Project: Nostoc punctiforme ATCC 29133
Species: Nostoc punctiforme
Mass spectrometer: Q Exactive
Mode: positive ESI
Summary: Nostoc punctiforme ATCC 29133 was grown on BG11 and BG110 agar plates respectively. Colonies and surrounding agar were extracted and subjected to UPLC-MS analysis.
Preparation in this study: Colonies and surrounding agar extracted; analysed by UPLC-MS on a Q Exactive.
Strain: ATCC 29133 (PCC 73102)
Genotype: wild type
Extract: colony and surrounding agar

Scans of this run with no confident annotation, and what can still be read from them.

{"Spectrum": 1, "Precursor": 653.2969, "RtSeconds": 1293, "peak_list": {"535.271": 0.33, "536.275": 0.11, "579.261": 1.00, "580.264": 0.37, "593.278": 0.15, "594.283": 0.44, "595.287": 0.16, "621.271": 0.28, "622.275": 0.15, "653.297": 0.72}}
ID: Ion C37H41N4O7+, likely [M+H]+ of C37H40N4O7; structure open.

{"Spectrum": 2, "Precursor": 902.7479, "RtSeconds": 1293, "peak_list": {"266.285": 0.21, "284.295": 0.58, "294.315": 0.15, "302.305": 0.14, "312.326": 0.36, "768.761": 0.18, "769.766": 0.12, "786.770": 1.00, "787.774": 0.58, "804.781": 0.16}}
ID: Not annotated.

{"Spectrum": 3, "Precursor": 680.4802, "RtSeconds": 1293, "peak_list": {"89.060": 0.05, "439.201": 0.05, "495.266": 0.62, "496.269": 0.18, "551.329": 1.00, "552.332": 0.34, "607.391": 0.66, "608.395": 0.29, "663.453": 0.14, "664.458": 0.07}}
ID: Likely Tris(2,4-di-tert-butylphenyl)phosphate, CC(C)(C)c1ccc(OP(=O)(Oc2ccc(C(C)(C)C)cc2C(C)(C)C)Oc2ccc(C(C)(C)C)cc2C(C)(C)C)c(C(C)(C)C)c1 (C42H63O4P, [M+NH4]+).
Possible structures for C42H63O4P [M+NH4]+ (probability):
Tris(2,4-di-tert-butylphenyl)phosphate, CC(C)(C)c1ccc(OP(=O)(Oc2ccc(C(C)(C)C)cc2C(C)(C)C)Oc2ccc(C(C)(C)C)cc2C(C)(C)C)c(C(C)(C)C)c1 0.80
not listed 0.20
Peaks:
495.266: C30H40O4P+ (loss of C12H27N)
551.329: C34H48O4P+ (loss of C8H19N)
607.391: C38H56O4P+ (loss of C4H11N)

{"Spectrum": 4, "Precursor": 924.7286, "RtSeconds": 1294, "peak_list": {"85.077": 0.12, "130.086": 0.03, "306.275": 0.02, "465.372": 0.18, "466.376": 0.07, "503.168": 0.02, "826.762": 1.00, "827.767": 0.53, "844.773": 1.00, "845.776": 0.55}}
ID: Mass differences fit SO3 to 844.773. Small ions: 85.077 C4H9N2+.

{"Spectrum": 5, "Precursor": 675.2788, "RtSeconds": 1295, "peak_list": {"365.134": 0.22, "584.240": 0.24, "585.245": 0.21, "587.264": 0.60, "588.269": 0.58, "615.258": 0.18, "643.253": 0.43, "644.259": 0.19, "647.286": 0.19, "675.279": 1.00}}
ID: Ion C37H40N4NaO7+, likely [M+Na]+ of C37H40N4O7; structure open. Likely class: Tetrapyrroles and derivatives.
Possible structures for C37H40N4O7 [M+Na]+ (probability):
C=Cc1c(C)c2cc3nc(c4c5nc(cc6[nH]c(cc1[nH]2)c(C)c6CC)C(C)=C5C(=O)OC4(OC)C(=O)OC)C(CCC(=O)OC)C3C 0.15
C=Cc1c(C)c2cc3nc(c(C(=O)C(=O)OC)c4nc(cc5[nH]c(cc1[nH]2)c(C)c5CC)C(C)=C4C(=O)OC)C(CCC(=O)OC)C3C (in silico) 0.04
not listed 0.81
Peaks:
585.245: C31H36N3NaO7+•
587.264: C34H36N4NaO4+ (loss of C3H4O3)
615.258: C35H36N4NaO5+ (loss of C2H4O2)
643.253: C36H36N4NaO6+ (loss of CH4O)
647.286: C36H40N4NaO6+ (loss of CO)
675.279: C37H40N4NaO7+ precursor

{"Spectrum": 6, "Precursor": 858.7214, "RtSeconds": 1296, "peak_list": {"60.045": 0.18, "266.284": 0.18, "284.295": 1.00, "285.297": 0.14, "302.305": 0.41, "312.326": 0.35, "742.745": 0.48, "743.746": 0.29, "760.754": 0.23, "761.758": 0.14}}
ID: Small ions: 60.045 C2H6NO+.

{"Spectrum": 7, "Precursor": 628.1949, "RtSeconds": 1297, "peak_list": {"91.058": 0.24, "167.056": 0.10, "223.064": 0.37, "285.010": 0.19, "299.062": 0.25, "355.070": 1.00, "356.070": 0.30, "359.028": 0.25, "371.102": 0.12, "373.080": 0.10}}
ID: Likely siloxane background ion.

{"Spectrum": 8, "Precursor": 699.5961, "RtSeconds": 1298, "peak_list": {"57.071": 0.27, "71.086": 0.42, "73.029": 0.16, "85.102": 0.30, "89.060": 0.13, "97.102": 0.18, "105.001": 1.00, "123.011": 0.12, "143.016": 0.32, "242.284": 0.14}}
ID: Small ions: 97.102 C7H13+, 89.060 C4H9O2+, 85.102 C6H13+, 73.029 C3H5O2+, 71.086 C5H11+, 57.071 C4H9+.

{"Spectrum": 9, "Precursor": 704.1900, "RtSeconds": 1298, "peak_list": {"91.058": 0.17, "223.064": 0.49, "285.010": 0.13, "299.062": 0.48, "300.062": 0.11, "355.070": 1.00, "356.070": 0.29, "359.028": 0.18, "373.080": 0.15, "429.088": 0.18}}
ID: Likely siloxane background ion.

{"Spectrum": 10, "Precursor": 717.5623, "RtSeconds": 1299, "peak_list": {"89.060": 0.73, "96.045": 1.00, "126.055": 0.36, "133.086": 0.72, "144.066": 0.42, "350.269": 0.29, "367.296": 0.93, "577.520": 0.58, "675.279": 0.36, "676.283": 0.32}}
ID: Candidate ion formulas, none certain: C39H77N2O9+ (73% of fragment height). Small ions: 144.066 C6H10NO3+, 96.045 C5H6NO+, 89.060 C4H9O2+. Possible markers: 89.060 (polyethylene glycol unit).

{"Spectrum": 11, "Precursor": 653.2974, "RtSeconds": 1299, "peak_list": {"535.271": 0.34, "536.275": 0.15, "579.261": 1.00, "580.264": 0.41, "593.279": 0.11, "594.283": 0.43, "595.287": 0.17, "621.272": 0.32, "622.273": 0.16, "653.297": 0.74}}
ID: Ion C37H41N4O7+, likely [M+H]+ of C37H40N4O7; structure open.

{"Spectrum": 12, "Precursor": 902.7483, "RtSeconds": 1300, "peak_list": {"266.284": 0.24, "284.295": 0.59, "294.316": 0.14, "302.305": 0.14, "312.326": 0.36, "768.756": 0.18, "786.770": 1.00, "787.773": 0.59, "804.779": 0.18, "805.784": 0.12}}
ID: No confident match or formula.

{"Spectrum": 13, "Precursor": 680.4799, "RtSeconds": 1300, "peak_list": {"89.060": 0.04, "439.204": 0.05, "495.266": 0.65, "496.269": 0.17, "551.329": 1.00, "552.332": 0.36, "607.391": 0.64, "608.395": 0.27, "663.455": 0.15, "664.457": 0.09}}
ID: Likely Tris(2,4-di-tert-butylphenyl)phosphate, CC(C)(C)c1ccc(OP(=O)(Oc2ccc(C(C)(C)C)cc2C(C)(C)C)Oc2ccc(C(C)(C)C)cc2C(C)(C)C)c(C(C)(C)C)c1 (C42H63O4P, [M+NH4]+). Likely class: Organic phosphoric acids and derivatives.
Possible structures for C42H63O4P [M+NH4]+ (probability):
Tris(2,4-di-tert-butylphenyl)phosphate, CC(C)(C)c1ccc(OP(=O)(Oc2ccc(C(C)(C)C)cc2C(C)(C)C)Oc2ccc(C(C)(C)C)cc2C(C)(C)C)c(C(C)(C)C)c1 0.80
not listed 0.20
Peaks:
439.204: C26H32O4P+
495.266: C30H40O4P+ (loss of C12H27N)
551.329: C34H48O4P+ (loss of C8H19N)
607.391: C38H56O4P+ (loss of C4H11N)
663.455: C42H64O4P+ (loss of NH3)

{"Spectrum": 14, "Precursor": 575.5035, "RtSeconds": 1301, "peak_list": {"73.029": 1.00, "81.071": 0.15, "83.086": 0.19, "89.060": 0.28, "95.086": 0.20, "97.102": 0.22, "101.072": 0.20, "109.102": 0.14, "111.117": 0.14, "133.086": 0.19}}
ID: Ion formula probably C37H67O4+.
Peaks:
73.029: C3H5O2+
81.071: C6H9+
83.086: C6H11+
95.086: C7H11+
97.102: C7H13+
109.102: C8H13+
111.117: C8H15+

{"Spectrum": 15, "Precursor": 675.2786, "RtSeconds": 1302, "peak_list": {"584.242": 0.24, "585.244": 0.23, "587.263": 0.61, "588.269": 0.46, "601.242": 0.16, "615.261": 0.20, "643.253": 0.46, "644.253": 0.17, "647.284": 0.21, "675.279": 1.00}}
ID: Ion C37H40N4NaO7+, likely [M+Na]+ of C37H40N4O7; structure open.
Possible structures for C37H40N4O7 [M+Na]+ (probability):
C=Cc1c(C)c2cc3nc(c4c5nc(cc6[nH]c(cc1[nH]2)c(C)c6CC)C(C)=C5C(=O)OC4(OC)C(=O)OC)C(CCC(=O)OC)C3C 0.15
C=Cc1c(C)c2cc3nc(c(C(=O)C(=O)OC)c4nc(cc5[nH]c(cc1[nH]2)c(C)c5CC)C(C)=C4C(=O)OC)C(CCC(=O)OC)C3C (in silico) 0.04
not listed 0.81
Peaks:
585.244: C31H36N3NaO7+•
601.242: C34H34N4NaO5+ (loss of C3H6O2)
615.261: C35H36N4NaO5+ (loss of C2H4O2)
643.253: C36H36N4NaO6+ (loss of CH4O)
647.284: C36H40N4NaO6+ (loss of CO)
675.279: C37H40N4NaO7+ precursor

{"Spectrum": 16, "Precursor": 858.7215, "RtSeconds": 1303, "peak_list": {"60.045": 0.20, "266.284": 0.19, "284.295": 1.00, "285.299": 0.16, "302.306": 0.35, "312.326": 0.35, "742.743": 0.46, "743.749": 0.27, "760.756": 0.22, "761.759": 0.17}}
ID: Small ions: 60.045 C2H6NO+.

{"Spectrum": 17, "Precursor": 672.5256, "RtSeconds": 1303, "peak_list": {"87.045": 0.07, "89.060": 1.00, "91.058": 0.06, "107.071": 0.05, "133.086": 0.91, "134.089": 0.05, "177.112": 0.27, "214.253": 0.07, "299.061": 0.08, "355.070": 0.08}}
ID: Ion C34H74NO11+, likely [M+NH4]+ of C34H70O11; structure open.
Possible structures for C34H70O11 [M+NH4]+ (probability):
CCCCCCCCCCCCCCOCCOCCOCCOCCOCCOCCOCCOCCOCCOCCO 0.28
CCCCCCCCCCCCC(C)OCCOCCOCCOCCOCCOCCOCCOCCOCCOCCO (in silico) 0.05
not listed 0.67
Peaks:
87.045: C4H7O2+
89.060: C4H9O2+
107.071: C4H11O3+
133.086: C6H13O3+
177.112: C8H17O4+
214.253: C14H32N+

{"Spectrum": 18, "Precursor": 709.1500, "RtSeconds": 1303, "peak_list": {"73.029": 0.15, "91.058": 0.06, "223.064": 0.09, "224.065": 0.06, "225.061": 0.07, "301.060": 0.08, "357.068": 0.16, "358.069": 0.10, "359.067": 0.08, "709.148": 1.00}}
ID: Small ions: 73.029 C3H5O2+.

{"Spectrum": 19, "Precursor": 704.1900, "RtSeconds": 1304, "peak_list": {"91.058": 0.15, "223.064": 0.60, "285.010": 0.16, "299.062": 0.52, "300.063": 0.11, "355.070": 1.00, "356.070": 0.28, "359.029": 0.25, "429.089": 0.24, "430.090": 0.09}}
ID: Likely siloxane background ion.

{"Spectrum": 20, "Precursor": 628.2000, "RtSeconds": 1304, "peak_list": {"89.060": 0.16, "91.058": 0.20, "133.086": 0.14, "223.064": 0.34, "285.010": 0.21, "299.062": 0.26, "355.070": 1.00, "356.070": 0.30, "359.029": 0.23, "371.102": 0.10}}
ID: Likely siloxane background ion.

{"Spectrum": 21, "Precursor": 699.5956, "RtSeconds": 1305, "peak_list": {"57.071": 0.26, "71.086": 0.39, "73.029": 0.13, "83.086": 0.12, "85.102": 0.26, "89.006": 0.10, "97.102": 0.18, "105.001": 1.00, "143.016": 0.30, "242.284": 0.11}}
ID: Small ions: 97.102 C7H13+, 85.102 C6H13+, 83.086 C6H11+, 73.029 C3H5O2+, 71.086 C5H11+, 57.071 C4H9+.

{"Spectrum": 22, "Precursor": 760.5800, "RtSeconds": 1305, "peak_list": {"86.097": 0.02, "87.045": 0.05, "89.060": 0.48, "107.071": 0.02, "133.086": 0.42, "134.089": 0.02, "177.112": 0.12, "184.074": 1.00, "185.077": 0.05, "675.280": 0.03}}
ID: Small ions: 89.060 C4H9O2+, 87.045 C4H7O2+. Possible markers: 89.060 (polyethylene glycol unit).

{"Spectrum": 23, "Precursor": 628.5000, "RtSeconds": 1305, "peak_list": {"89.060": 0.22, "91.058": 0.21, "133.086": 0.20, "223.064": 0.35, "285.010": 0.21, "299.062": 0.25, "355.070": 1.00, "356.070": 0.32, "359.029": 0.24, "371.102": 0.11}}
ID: Likely siloxane background ion.

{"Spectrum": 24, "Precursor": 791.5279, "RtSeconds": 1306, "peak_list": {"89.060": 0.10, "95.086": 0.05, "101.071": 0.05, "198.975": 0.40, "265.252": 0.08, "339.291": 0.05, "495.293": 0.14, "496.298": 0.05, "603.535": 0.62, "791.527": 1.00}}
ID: Small ions: 101.071 C4H9N2O+, 95.086 C7H11+, 89.060 C4H9O2+. Possible markers: 89.060 (polyethylene glycol unit).

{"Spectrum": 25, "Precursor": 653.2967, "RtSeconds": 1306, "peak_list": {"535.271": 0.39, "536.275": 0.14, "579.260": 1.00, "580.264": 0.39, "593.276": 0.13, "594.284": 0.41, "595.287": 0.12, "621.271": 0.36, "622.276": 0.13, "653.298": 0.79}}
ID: Ion C37H41N4O7+, likely [M+H]+ of C37H40N4O7; structure open.
Possible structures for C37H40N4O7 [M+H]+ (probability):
C=Cc1c2[nH]c(c1C)C=C1N=C(C(=C(O)C(=O)OC)C3=NC(=CC4=NC(=C2)C(C)=C4CC)C(C)=C3C(=O)OC)C(CCC(=O)OC)C1C 0.11
not listed 0.89
Peaks:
579.260: C34H35N4O5+ (loss of C3H6O2)
593.276: C35H37N4O5+ (loss of C2H4O2)
594.284: C35H38N4O5+•
621.271: C36H37N4O6+ (loss of CH4O)
653.298: C37H41N4O7+ precursor

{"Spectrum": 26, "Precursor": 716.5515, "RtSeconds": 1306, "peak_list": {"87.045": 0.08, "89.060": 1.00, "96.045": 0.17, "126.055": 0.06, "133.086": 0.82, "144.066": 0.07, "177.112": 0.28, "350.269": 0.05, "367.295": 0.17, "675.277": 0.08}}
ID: Ion C36H78NO12+, likely [M+NH4]+ of C36H74O12; structure open.
Possible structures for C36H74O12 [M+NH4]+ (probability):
CCCCCCCCCCCCCCOCCOCCOCCOCCOCCOCCOCCOCCOCCOCCOCCO 0.46
not listed 0.54
Peaks:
87.045: C4H7O2+
89.060: C4H9O2+
133.086: C6H13O3+
177.112: C8H17O4+
350.269: C21H36NO3+

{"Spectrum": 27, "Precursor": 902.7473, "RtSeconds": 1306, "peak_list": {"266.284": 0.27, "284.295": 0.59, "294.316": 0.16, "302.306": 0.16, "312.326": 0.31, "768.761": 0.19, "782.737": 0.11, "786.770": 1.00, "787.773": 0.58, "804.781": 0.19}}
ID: No confident match or formula.

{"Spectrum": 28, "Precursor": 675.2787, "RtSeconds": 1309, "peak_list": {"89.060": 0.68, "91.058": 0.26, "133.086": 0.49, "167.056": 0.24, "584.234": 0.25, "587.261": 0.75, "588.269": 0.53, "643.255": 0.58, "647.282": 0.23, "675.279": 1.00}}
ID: Ion C37H40N4NaO7+, likely [M+Na]+ of C37H40N4O7; structure open. A better scan would help confirm this.
Possible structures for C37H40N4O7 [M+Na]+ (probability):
C=Cc1c(C)c2cc3nc(c4c5nc(cc6[nH]c(cc1[nH]2)c(C)c6CC)C(C)=C5C(=O)OC4(OC)C(=O)OC)C(CCC(=O)OC)C3C 0.11
C=Cc1c(C)c2cc3nc(c(C(=O)C(=O)OC)c4nc(cc5[nH]c(cc1[nH]2)c(C)c5CC)C(C)=C4C(=O)OC)C(CCC(=O)OC)C3C (in silico) 0.03
not listed 0.86
Peaks:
643.255: C36H36N4NaO6+ (loss of CH4O)
675.279: C37H40N4NaO7+ precursor

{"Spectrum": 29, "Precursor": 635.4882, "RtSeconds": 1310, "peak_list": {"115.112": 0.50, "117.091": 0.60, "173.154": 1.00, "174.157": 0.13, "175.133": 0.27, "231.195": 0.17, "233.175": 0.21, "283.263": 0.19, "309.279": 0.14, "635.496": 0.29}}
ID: Unknown.

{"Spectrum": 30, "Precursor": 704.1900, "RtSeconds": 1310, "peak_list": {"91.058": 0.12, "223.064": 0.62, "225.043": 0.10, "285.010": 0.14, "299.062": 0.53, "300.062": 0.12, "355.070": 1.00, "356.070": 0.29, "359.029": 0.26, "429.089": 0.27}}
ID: Likely siloxane background ion.

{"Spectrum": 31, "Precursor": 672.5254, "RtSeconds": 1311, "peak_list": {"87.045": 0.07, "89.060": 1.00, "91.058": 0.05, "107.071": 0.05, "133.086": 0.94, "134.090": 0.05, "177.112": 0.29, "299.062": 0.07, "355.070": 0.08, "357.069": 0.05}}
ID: Ion C34H74NO11+, likely [M+NH4]+ of C34H70O11; structure open.
Possible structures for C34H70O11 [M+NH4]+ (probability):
CCCCCCCCCCCCCCOCCOCCOCCOCCOCCOCCOCCOCCOCCOCCO 0.28
CCCCCCCCCCCCC(C)OCCOCCOCCOCCOCCOCCOCCOCCOCCOCCO (in silico) 0.05
not listed 0.67
Peaks:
87.045: C4H7O2+
89.060: C4H9O2+
107.071: C4H11O3+
133.086: C6H13O3+
177.112: C8H17O4+

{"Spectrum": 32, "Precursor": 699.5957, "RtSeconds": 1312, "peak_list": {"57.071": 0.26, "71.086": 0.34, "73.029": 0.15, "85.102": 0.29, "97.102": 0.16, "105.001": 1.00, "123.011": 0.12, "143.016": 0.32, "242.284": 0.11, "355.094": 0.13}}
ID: Small ions: 97.102 C7H13+, 85.102 C6H13+, 73.029 C3H5O2+, 71.086 C5H11+, 57.071 C4H9+.

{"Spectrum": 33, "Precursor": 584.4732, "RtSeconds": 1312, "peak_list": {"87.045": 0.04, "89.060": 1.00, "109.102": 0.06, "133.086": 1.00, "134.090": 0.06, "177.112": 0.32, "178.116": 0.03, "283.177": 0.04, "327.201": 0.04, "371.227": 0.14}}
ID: Ion C30H66NO9+, likely [M+NH4]+ of C30H62O9; structure open. Likely class: Organooxygen compounds.
Possible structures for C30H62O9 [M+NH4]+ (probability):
CCCCCCCCCCCCCCOCCOCCOCCOCCOCCOCCOCCOCCO 0.58
not listed 0.42
Peaks:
89.060: C4H9O2+
109.102: C8H13+
133.086: C6H13O3+
177.112: C8H17O4+
371.227: C16H35O9+

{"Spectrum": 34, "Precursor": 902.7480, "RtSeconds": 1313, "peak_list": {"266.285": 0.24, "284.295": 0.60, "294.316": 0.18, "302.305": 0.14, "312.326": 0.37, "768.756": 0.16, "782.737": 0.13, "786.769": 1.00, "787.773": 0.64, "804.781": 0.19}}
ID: No annotation.
